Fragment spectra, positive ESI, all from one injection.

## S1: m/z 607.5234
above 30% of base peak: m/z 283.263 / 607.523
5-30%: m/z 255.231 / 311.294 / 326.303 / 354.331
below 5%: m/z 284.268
Tentative formulas, best first: C40H67N2O2+ 0.08. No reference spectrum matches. Retention 12.2 min.

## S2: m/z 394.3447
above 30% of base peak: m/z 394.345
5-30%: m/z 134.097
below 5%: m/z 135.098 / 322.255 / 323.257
[M+H]+ of C28H43N, probably DODPA, CC(C)(C)CC(C)(C)c1ccc(Nc2ccc(C(C)(C)CC(C)(C)C)cc2)cc1. Estimated probability 0.71. Retention 12.1 min.
Peak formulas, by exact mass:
- 134.097: C9H12N+
- 322.255: C23H32N+ from *C(C)(C)c1ccc(Nc2ccc(C(C)(C)CC(C)(C)C)cc2)cc1
- 394.345: precursor
Possible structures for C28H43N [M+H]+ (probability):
- 0.71 DODPA, CC(C)(C)CC(C)(C)c1ccc(Nc2ccc(C(C)(C)CC(C)(C)C)cc2)cc1
- 0.12 CCCCCC(C)(C)c1ccc(Nc2ccc(C(C)(C)CCCCC)cc2)cc1
- 0.04 CCC(C)(C)C(C)(C)c1ccc(Nc2ccc(C(C)(C)C(C)(C)CC)cc2)cc1
- 0.13 not listed

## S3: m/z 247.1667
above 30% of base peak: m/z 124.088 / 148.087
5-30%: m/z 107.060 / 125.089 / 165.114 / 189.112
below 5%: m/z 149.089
Best ion formula, uncertain: C12H19N6+. Estimated probability 0.74. Retention 14.3 min.
Peak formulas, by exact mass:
- 107.060: C6H7N2+ (loss of C6H12N4)
- 124.088: C6H10N3+ (loss of C6H9N3)
- 148.087: C8H10N3+ (loss of C4H9N3)
- 165.114: C8H13N4+ (loss of C4H6N2)
- 189.112: C10H13N4+ (loss of C2H6N2)

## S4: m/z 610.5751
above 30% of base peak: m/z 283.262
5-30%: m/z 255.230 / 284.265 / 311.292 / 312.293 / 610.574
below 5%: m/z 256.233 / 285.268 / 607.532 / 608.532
Best ion formula, uncertain: C38H76NO4+. Estimated probability 0.82. Retention 12.0 min.
Peak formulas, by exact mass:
- 255.230: C16H31O2+
- 283.262: C18H35O2+
- 311.292: C20H39O2+
- 610.574: precursor
Possible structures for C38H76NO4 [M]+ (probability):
- 0.36 bis(2-hexadecanoyloxyethyl)-dimethylazanium, CCCCCCCCCCCCCCCC(=O)OCC[N+](C)(C)CCOC(=O)CCCCCCCCCCCCCCC
- 0.64 not listed

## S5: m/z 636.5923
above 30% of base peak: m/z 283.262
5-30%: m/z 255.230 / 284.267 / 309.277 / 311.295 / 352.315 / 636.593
C40H78NO4+; most likely C40H78NO4 as [M]+. No structure assigned. Class: Fatty Acyls. Estimated probability 0.85. Retention 12.1 min.
Peak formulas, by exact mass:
- 255.230: C16H31O2+
- 283.262: C18H35O2+
- 309.277: C20H37O2+
- 311.295: C20H39O2+
- 636.593: precursor
Possible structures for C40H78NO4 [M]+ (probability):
- 0.21 CCCCCCCCC=CCCCCCCCC(=O)OCC[N+](C)(C)CCOC(=O)CCCCCCCCCCCCCCC (in silico)
- 0.79 not listed

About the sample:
Species named by the depositors: Homo sapiens
MS platform: maXis
Run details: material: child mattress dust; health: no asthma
Dataset: Mattress Dust
Tags: asthma
